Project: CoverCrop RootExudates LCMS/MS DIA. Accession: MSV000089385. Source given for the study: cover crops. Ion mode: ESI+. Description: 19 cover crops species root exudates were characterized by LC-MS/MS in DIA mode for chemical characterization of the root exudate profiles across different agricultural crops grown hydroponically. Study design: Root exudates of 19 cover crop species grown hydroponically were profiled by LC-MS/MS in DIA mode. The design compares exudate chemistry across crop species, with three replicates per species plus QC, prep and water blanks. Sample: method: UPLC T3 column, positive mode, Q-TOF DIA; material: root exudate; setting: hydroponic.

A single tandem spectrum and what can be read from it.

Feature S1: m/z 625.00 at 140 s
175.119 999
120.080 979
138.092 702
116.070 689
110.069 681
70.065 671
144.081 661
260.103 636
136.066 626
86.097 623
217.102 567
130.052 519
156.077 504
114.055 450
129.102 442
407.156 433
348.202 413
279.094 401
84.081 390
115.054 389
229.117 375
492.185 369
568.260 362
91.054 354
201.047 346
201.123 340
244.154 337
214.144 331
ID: Likely inorganic or metal-containing ion. A better scan would help confirm this.
